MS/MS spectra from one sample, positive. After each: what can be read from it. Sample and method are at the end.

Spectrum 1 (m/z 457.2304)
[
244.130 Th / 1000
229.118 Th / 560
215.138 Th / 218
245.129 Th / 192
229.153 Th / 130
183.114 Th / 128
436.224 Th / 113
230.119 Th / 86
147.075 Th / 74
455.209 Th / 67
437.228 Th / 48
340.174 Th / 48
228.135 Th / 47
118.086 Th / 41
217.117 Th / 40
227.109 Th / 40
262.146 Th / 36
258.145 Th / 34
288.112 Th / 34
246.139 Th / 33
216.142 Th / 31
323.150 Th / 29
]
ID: The ion at 229.118 would be the monomer if this is a proton-bound dimer. Tentative formulas, best first: C25H33N2O6+, score 0.29. RT 91 s.

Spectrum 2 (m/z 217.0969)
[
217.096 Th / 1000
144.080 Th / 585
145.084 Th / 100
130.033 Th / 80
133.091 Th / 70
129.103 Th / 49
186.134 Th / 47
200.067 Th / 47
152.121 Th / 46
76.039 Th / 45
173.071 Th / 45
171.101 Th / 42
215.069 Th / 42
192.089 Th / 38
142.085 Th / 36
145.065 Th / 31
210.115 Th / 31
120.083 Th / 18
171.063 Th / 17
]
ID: Assigned ions: 173.071 C10H9N2O+, 144.080 C10H10N+, 76.039 C2H6NO2+. Likely formula C12H12N2O2 ([M+H]+, ion C12H13N2O2+). RT 109 s.

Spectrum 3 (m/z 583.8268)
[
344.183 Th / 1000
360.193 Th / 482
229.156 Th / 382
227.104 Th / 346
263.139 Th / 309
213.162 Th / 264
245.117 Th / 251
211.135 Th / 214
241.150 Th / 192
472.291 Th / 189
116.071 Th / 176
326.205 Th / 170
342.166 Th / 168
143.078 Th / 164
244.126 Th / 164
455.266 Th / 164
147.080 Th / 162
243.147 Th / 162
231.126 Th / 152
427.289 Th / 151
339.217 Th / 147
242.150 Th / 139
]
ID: Fragments with one fitting formula: 116.071 C5H10NO2+. RT 238 s.

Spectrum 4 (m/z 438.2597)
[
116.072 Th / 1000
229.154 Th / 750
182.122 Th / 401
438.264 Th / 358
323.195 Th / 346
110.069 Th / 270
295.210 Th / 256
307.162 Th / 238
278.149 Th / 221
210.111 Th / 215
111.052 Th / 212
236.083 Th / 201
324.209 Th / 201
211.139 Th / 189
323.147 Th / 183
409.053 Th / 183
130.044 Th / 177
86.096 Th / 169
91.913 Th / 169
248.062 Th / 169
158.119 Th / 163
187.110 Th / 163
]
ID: Fragments with one fitting formula: 116.072 C5H10NO2+, 86.096 C5H12N+. Commonly read as 86.096 (leucine or isoleucine immonium), though other structures fit. RT 255 s.

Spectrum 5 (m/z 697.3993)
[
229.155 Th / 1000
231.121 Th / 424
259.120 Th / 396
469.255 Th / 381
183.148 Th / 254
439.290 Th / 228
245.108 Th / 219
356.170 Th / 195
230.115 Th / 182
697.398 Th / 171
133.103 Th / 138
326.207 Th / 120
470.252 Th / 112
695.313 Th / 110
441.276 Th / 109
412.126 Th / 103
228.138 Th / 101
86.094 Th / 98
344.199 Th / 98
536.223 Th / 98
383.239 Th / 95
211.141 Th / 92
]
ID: Fragments with one fitting formula: 86.094 C5H12N+. RT 268 s.

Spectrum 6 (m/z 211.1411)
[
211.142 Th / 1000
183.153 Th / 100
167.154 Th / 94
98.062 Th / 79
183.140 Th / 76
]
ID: Ion formula C11H19N2O2+; adduct and structure open. A better scan would help confirm this. RT 457 s.

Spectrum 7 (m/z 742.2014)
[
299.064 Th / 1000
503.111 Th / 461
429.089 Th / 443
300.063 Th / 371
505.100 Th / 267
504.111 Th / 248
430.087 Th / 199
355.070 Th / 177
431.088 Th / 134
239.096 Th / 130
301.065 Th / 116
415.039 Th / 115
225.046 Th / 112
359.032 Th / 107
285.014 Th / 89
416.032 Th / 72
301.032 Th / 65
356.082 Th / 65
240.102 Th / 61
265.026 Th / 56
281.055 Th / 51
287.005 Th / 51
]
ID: Reads as siloxane background ion. RT 545 s.

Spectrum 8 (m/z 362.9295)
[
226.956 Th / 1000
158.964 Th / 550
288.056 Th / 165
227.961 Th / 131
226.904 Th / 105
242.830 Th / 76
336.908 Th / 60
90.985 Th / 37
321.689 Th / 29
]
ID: Reads as inorganic or metal-containing ion. RT 596 s.

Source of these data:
Organism: Staphylococcus epidermidis
Instrument: maXis
Study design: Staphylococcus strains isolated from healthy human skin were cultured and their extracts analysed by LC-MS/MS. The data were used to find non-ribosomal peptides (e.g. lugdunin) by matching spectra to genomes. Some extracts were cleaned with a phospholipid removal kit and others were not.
Setting: healthy human skin isolate
Extract: methanol
Medium: Tryptic Soy Broth
Material: bacterial culture supernatant extract
Data set: Staphylococcus healthy skin isolates
MassIVE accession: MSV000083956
